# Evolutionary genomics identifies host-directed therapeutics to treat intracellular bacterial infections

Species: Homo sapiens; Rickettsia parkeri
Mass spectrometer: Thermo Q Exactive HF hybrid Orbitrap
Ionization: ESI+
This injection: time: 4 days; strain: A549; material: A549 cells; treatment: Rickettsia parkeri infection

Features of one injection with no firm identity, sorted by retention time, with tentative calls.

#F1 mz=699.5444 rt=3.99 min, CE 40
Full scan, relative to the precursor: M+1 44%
184.074 100 C5H15NO4P+
86.097 29 C5H12N+
125.000 17 C2H6O4P+
60.082 7 C3H10N+
146.982 5
516.412 3
640.401 3
71.074 3
98.985 2
104.108 2
-> Likely formula C39H75N2O6P ([M+H]+, ion C39H76N2O6P+).

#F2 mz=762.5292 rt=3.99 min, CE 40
184.074 100 C5H15NO4P+
86.097 25 C5H12N+
125.000 16 C2H6O4P+
311.258 7
337.274 6
60.082 5 C3H10N+
81.071 3
69.071 2
71.074 2
95.086 2
104.108 2
67.055 2
-> Likely the lipid PS 34:1 (C40H76NO10P, [M+H]+). The spectrum may be mixed.

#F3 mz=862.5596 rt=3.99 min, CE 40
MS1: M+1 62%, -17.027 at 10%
363.290 100
385.274 74 C18H42O6P+
67.055 41 C5H7+
81.071 31 C6H9+
79.055 26 C6H7+
95.086 25 C7H11+
91.055 24 C7H7+
93.071 24 C7H9+
184.074 16 C5H15NO4P+
105.070 12 C8H9+
107.086 12 C8H11+
69.071 9 C5H9+
119.087 8 C9H11+
109.102 8 C8H13+
-> Composition C48H81NO10P+; not identified further.

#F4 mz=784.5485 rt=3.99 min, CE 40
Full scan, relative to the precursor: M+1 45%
184.074 100 C5H15NO4P+
86.097 39 C5H12N+
643.530 38
67.055 23 C5H7+
91.055 22 C7H7+
69.071 19 C5H9+
81.071 19 C6H9+
95.086 18 C7H11+
125.000 18 C2H6O4P+
79.055 16 C6H7+
339.291 16 C21H39O3+
625.522 15
55.055 15 C4H7+
93.071 14 C7H9+
-> Tentative composition C43H79NO9P+.

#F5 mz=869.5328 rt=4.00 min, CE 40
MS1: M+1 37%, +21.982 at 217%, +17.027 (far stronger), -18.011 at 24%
387.290 100
385.274 83 C18H42O6P+
91.055 60 C7H7+
67.055 56 C5H7+
79.055 45 C6H7+
81.071 37 C6H9+
93.071 36 C7H9+
105.071 31 C8H9+
95.086 22 C7H11+
119.086 19 C9H11+
131.086 17 C10H11+
117.070 15 C9H9+
145.102 12 C11H13+
69.071 11 C5H9+
-> Tentative composition C50H78O10P+.

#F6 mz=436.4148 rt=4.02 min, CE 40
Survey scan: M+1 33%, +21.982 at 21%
113.060 100 C6H9O2+
419.389 67
81.071 37 C6H9+
67.055 36 C5H7+
95.086 34 C7H11+
69.071 23 C5H9+
55.055 19 C4H7+
83.086 18 C6H11+
109.102 18 C8H13+
97.102 16 C7H13+
93.071 14 C7H9+
121.101 14 C9H13+
69.034 12 C4H5O+
57.071 11 C4H9+
-> Tentative composition C28H54NO2+.

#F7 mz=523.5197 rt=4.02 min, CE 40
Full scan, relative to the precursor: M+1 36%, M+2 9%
88.113 100 C5H14N+
102.129 3
301.799 3
57.071 2
376.192 2
80.894 2
111.120 2
387.983 2
-> Tentative composition C33H67N2O2+. This scan alone may not settle the call.

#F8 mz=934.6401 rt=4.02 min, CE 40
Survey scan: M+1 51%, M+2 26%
163.112 100 C11H15O+
219.174 62
107.050 56 C7H7O+ hydroxybenzyl
527.302 46
415.176 39 C23H27O7+
471.239 39
83.050 29 C5H7O+
581.240 26 C32H37O10+
637.304 19 C36H45O10+
149.060 17 C9H9O2+
731.412 11
563.227 10
203.144 10 C14H19O+
147.081 10 C10H11O+
-> [M+NH4]+ of C56H84O10, probably CC(C)(C)c1cc(CCC(=O)OCC(CO)(COC(=O)CCc2cc(C(C)(C)C)c(O)c(C(C)(C)C)c2)COC(=O)CCc2cc(C(C)(C)C)c(O)c(C(C)(C)C)c2)cc(C(C)(C)C)c1O. Class: Benzene and substituted derivatives.
Candidates for C56H84O10 [M+NH4]+, with the chance of each: 75% CC(C)(C)c1cc(CCC(=O)OCC(CO)(COC(=O)CCc2cc(C(C)(C)C)c(O)c(C(C)(C)C)c2)COC(=O)CCc2cc(C(C)(C)C)c(O)c(C(C)(C)C)c2)cc(C(C)(C)C)c1O; 25% none of these
